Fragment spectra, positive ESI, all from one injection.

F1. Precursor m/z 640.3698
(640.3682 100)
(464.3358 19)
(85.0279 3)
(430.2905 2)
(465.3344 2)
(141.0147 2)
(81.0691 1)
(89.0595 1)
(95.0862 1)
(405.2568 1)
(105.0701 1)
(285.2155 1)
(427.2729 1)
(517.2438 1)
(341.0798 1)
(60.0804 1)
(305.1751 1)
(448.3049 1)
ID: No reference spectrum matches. Formula: undetermined. Precursor loses C6H8O6 to 464.3358. By mass alone: 85.0279 C4H5O2+, 81.0691 C6H9+. RT = 1275 s

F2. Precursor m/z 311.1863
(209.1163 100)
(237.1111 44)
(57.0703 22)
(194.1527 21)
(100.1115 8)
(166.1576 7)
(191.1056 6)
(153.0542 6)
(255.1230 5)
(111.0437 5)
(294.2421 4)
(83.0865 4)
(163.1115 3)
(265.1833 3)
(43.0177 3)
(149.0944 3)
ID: Best ion formula, uncertain: C17H27O5+. The call may need more than this one scan. RT = 1271 s.
Peak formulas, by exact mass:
  57.0703: C4H9+
  111.0437: C6H7O2+
  153.0542: C8H9O3+ loss of C9H18O2
  191.1056: C12H15O2+ loss of C5H12O3
  209.1163: C12H17O3+ loss of C5H10O2
  237.1111: C13H17O4+ loss of C4H10O
  255.1230: C13H19O5+ loss of C4H8

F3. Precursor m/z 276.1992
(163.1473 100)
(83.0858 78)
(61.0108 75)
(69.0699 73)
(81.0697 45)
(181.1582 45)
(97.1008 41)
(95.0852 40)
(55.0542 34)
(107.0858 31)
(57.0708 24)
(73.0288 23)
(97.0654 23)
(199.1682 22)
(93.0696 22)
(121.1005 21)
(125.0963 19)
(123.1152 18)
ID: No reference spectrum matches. Ranked ion formulas (unconfirmed): C14H30NO2S+ 0.82. If right, neutral C14H29NO2S, [M+H]+. Under C14H30NO2S+: peaks explained: 199.1682 C12H23O2+, 181.1582 C12H21O+, 163.1473 C12H19+, 125.0963 C8H13O+, 121.1005 C9H13+, 107.0858 C8H11+, 97.1008 C7H13+, 97.0654 C6H9O+, 95.0852 C7H11+, 93.0696 C7H9+, 83.0858 C6H11+, 81.0697 C6H9+, 73.0288 C3H5O2+, 69.0699 C5H9+, 61.0108 C2H5S+, 57.0708 C4H9+, 55.0542 C4H7+. RT = 1267 s

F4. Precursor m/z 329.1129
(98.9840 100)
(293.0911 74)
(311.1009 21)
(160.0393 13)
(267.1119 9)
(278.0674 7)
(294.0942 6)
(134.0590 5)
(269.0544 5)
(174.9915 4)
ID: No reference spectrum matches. Formula: undetermined. Precursor loses H2O to 311.1009, 2 H2O to 293.0911. RT = 1246 s

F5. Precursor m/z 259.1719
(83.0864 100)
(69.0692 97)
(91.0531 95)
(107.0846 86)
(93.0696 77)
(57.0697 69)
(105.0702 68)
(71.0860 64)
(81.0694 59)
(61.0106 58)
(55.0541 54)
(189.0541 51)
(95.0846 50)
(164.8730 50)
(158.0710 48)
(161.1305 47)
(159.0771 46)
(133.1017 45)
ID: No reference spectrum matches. Formula: undetermined. By mass alone: 95.0846 C7H11+, 83.0864 C6H11+, 81.0694 C6H9+, 71.0860 C5H11+, 69.0692 C5H9+, 57.0697 C4H9+, 55.0541 C4H7+. RT = 1269 s

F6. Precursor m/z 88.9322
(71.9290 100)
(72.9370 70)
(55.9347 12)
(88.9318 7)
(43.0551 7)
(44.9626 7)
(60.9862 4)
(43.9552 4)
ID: Likely inorganic or metal-containing ion. RT = 1277 s

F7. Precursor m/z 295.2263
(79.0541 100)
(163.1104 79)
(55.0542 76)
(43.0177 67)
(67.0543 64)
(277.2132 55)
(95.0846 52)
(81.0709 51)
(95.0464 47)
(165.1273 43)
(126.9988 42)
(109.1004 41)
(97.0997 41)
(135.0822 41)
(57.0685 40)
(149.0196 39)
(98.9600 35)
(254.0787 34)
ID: Composition C18H31O3+; not identified further. RT = 1257 s

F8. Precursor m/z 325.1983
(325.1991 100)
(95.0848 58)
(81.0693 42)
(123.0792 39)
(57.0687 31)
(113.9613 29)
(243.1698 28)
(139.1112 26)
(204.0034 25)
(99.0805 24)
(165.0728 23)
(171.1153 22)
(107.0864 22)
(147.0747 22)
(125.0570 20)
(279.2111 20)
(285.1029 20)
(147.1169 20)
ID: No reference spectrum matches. Formula: undetermined. By mass alone: 147.1169 C11H15+, 95.0848 C7H11+, 81.0693 C6H9+. RT = 1258 s

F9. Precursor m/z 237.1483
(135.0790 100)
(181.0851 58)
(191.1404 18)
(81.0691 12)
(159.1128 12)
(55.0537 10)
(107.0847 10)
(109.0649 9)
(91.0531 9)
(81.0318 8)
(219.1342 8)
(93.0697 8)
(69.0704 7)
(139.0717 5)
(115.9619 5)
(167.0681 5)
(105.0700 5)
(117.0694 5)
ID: Composition C14H21O3+; not identified further. RT = 1230 s

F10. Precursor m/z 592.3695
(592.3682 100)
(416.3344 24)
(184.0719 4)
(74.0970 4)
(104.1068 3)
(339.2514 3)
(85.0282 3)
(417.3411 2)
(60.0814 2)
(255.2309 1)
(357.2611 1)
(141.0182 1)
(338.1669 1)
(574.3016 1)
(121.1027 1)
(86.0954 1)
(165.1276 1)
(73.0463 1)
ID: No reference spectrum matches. Formula: undetermined. Precursor loses C6H8O6 to 416.3344. By mass alone: 104.1068 C5H14NO+, 85.0282 C4H5O2+, 74.0970 C4H12N+, 60.0814 C3H10N+. RT = 1266 s

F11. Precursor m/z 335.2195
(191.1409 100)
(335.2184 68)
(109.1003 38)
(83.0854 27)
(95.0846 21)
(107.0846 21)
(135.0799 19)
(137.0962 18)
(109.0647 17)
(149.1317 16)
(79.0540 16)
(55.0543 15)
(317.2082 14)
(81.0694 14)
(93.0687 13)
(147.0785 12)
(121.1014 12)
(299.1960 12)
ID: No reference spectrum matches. Ranked ion formulas (unconfirmed): C18H32NaO4+ 0.11. Precursor loses H2O to 317.2082. By mass alone: 149.1317 C11H17+, 137.0962 C9H13O+, 121.1014 C9H13+, 109.1003 C8H13+, 107.0846 C8H11+, 95.0846 C7H11+, 83.0854 C6H11+, 81.0694 C6H9+, 79.0540 C6H7+, 55.0543 C4H7+. RT = 1261 s

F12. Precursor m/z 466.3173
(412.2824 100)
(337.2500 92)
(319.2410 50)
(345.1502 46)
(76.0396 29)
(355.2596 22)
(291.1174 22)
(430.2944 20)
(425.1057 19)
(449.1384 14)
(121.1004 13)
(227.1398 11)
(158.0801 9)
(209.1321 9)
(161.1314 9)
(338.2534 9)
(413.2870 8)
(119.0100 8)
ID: Likely glycocholic acid, CC(CCC(=O)NCC(=O)O)C1CCC2C3C(O)CC4CC(O)CCC4(C)C3CC(O)C12C or a close isomer (C26H43NO6, [M+H]+). RT = 1238 s.
Chance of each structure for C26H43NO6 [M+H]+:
  0.08 CC(CCC(=O)NCC(=O)O)C1CCC2C3(O)CCC4CC(O)CCC4(C)C3CC(O)C12C
  0.06 glycocholic acid, CC(CCC(=O)NCC(=O)O)C1CCC2C3C(O)CC4CC(O)CCC4(C)C3CC(O)C12C
  0.04 glycohyocholic acid, CC(CCC(=O)NCC(=O)O)C1CCC2C3C(O)C(O)C4CC(O)CCC4(C)C3CCC12C
  0.82 something else
Peak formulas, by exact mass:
  76.0396: C2H6NO2+
  121.1004: C9H13+
  158.0801: C7H12NO3+
  161.1314: C12H17+
  209.1321: C16H17+
  319.2410: C24H31+ loss of C2H13NO6
  337.2500: C24H33O+ loss of C2H11NO5
  412.2824: C26H38NO3+ loss of 3 H2O
  430.2944: C26H40NO4+ loss of 2 H2O

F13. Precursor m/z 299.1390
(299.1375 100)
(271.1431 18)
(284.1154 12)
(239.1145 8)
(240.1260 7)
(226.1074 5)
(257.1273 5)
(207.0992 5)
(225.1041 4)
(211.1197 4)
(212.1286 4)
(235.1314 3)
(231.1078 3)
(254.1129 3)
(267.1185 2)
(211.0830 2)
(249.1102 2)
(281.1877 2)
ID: Ion C17H19N2O3+, likely [M+H]+ of C17H18N2O3; structure open. RT = 1242 s

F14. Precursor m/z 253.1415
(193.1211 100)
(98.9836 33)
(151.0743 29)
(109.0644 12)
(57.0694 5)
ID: Best ion formula, uncertain: C14H21O4+. RT = 1249 s.
Peak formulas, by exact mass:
  57.0694: C4H9+ loss of C10H12O4
  109.0644: C7H9O+ loss of C7H12O3
  151.0743: C9H11O2+ loss of C5H10O2
  193.1211: C12H17O2+ loss of C2H4O2

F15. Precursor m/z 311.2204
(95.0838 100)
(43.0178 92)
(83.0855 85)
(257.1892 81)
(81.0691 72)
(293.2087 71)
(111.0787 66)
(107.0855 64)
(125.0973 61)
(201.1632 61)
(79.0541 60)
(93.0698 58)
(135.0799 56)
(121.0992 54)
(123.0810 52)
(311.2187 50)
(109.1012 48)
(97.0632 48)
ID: Best ion formula, uncertain: C18H31O4+. RT = 1231 s.
Peak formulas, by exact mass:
  43.0178: C2H3O+
  79.0541: C6H7+
  81.0691: C6H9+
  83.0855: C6H11+
  93.0698: C7H9+
  107.0855: C8H11+
  109.1012: C8H13+
  123.0810: C8H11O+ loss of C10H20O3
  135.0799: C9H11O+ loss of C9H20O3
  201.1632: C15H21+ loss of C3H10O4
  257.1892: C18H25O+ loss of 3 H2O
  293.2087: C18H29O3+ loss of H2O
  311.2187: C18H31O4+ precursor

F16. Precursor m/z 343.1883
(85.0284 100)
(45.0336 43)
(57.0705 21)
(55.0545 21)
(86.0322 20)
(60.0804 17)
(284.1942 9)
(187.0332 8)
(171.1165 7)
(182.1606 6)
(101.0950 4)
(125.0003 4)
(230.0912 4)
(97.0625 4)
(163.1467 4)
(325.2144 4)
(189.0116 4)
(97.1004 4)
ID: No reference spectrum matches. Formula: undetermined. By mass alone: 171.1165 C13H15+, 85.0284 C4H5O2+, 60.0804 C3H10N+, 57.0705 C4H9+, 55.0545 C4H7+, 45.0336 C2H5O+. RT = 1235 s

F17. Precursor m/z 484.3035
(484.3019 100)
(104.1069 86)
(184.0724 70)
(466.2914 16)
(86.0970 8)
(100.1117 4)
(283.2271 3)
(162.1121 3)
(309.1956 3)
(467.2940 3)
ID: A weak lead: LPC 14:0;O, C22H46NO8P, [M+H]+. RT = 1269 s.
Peak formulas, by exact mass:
  86.0970: C5H12N+
  100.1117: C6H14N+
  104.1069: C5H14NO+
  184.0724: C5H15NO4P+
  466.2914: C22H45NO7P+ loss of H2O
  484.3019: C22H47NO8P+ precursor

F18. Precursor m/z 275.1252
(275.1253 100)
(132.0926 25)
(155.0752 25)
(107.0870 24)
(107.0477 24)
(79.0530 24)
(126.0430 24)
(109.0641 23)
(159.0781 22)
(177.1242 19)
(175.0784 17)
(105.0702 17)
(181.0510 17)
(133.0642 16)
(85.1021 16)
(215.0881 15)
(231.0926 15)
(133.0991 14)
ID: Best ion formula, uncertain: C14H20NaO4+. This ion alone may not settle the call. RT = 1250 s

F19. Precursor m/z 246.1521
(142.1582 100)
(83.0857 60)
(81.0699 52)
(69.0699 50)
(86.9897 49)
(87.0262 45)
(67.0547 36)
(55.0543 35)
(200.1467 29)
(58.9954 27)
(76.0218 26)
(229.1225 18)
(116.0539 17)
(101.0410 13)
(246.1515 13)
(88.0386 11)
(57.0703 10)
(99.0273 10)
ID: [M+H]+ of C12H23NO2S; best candidate, uncertain: 2-octyl-1,3-thiazolidine-4-carboxylic acid, CCCCCCCCC1NC(C(=O)O)CS1. Class: Carboxylic acids and derivatives. RT = 1241 s.
Chance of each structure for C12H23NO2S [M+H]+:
  0.69 2-octyl-1,3-thiazolidine-4-carboxylic acid, CCCCCCCCC1NC(C(=O)O)CS1
  0.31 something else
Peak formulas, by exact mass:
  55.0543: C4H7+ loss of C8H17NO2S
  57.0703: C4H9+ loss of C8H15NO2S
  58.9954: C2H3S+ loss of C10H21NO2
  67.0547: C5H7+ loss of C7H17NO2S
  69.0699: C5H9+ loss of C7H15NO2S
  76.0218: C2H6NS+ loss of C10H18O2
  81.0699: C6H9+ loss of C6H15NO2S
  83.0857: C6H11+ loss of C6H13NO2S
  86.9897: C3H3OS+ loss of C9H21NO
  87.0262: C4H7S+ loss of C8H17NO2
  88.0386: C3H6NO2+ loss of C9H18S
  101.0410: C5H9S+ loss of C7H15NO2
  142.1582: C9H20N+ loss of C3H4O2S
  200.1467: C11H22NS+ loss of CH2O2
  246.1515: C12H24NO2S+ precursor

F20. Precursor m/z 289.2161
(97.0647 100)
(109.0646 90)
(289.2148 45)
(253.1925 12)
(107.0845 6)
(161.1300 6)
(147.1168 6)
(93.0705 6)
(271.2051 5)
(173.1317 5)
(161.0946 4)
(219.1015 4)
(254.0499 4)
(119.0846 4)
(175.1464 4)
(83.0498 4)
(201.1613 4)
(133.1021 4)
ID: [M+H]+ of C19H28O2; best candidate, uncertain: Testosterone, CC12CCC(=O)C=C1CCC1C2CCC2(C)C(O)CCC12. Class: Steroids and steroid derivatives. RT = 1275 s.
Chance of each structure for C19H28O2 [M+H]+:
  0.61 Testosterone, CC12CCC(=O)C=C1CCC1C2CCC2(C)C(O)CCC12
  0.04 CC1CC2C(CCC3=CC(=O)CCC32C)C2CCC(O)C12
  0.35 something else
Peak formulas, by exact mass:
  93.0705: C7H9+ loss of C12H20O2
  97.0647: C6H9O+ loss of C13H20O
  107.0845: C8H11+ loss of C11H18O2
  109.0646: C7H9O+ loss of C12H20O
  147.1168: C11H15+ loss of C8H14O2
  173.1317: C13H17+ loss of C6H12O2
  271.2051: C19H27O+ loss of H2O
  289.2148: C19H29O2+ precursor

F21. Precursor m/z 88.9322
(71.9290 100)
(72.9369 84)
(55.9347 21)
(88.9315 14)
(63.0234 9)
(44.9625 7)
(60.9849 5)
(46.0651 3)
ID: Likely inorganic or metal-containing ion. RT = 1232 s

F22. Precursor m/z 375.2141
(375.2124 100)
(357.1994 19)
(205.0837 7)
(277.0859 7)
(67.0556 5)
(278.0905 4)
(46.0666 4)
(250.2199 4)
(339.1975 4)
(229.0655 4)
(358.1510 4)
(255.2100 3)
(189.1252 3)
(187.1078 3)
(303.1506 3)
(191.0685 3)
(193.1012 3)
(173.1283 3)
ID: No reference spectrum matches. Formula: undetermined. RT = 1255 s

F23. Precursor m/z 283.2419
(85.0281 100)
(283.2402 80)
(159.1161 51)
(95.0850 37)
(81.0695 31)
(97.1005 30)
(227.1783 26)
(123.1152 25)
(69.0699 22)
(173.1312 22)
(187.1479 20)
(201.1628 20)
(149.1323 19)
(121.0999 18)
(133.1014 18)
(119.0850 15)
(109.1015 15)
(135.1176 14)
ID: Composition C21H31+; not identified further. RT = 1256 s.
Chance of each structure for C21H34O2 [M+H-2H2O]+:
  0.15 C=CC1CCC2C3C(O)CC4CC(O)CCC4(C)C3CCC12C
  0.09 C=CC1CCC2C3CCC4CC(O)CCC4(C)C3CC(O)C12C
  0.76 something else
Peak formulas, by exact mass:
  69.0699: C5H9+
  81.0695: C6H9+
  95.0850: C7H11+ loss of C14H20
  97.1005: C7H13+ loss of C14H18
  109.1015: C8H13+ loss of C13H18
  119.0850: C9H11+ loss of C12H20
  121.0999: C9H13+ loss of C12H18
  133.1014: C10H13+ loss of C11H18
  135.1176: C10H15+ loss of C11H16
  149.1323: C11H17+ loss of C10H14
  159.1161: C12H15+ loss of C9H16
  173.1312: C13H17+ loss of C8H14
  187.1479: C14H19+ loss of C7H12
  201.1628: C15H21+ loss of C6H10
  227.1783: C17H23+ loss of C4H8
  283.2402: C21H31+ precursor

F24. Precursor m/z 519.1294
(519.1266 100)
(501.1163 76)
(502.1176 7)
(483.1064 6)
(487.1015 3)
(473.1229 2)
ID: Ion C28H23O10+, likely [M+H]+ of C28H22O10; structure open. RT = 1265 s.
Chance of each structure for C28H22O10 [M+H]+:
  0.16 Aschernaphthopyrone a, CC1Cc2cc3c(-c4c(O)cc(O)c5c(O)c6c(cc45)CC(C)OC6=O)c(O)cc(O)c3c(O)c2C(=O)O1
  0.13 Aschernaphthopyrone b, CC1Cc2cc3cc(O)c(-c4c(O)cc5cc6c(c(O)c5c4O)C(=O)OC(C)C6)c(O)c3c(O)c2C(=O)O1
  0.71 something else
Peak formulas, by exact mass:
  483.1064: C28H19O8+ loss of 2 H2O
  501.1163: C28H21O9+ loss of H2O
  519.1266: C28H23O10+ precursor

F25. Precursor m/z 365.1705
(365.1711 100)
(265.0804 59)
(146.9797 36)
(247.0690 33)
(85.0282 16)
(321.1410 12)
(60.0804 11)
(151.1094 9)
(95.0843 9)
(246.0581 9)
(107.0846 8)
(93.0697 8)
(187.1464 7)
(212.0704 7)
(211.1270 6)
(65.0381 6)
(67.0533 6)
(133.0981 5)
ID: Best ion formula, uncertain: C14H31NaO7P+. The call may need more than this one scan. RT = 1234 s.
Chance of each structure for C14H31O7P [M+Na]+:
  0.10 bis(2-butoxyethyl) 2-hydroxyethyl phosphate, CCCCOCCOP(=O)(OCCO)OCCOCCCC
  0.90 something else
Peak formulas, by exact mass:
  65.0381: C5H5+
  67.0533: C5H7+
  85.0282: C4H5O2+
  93.0697: C7H9+
  95.0843: C7H11+
  107.0846: C8H11+
  151.1094: C8H16NaO+
  247.0690: C8H17NaO5P+ loss of C6H14O2
  265.0804: C8H19NaO6P+ loss of C6H12O
  365.1711: C14H31NaO7P+ precursor

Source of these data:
Species: Homo sapiens
Mass spectrometer: 6545 Q-TOF LC/MS
Study: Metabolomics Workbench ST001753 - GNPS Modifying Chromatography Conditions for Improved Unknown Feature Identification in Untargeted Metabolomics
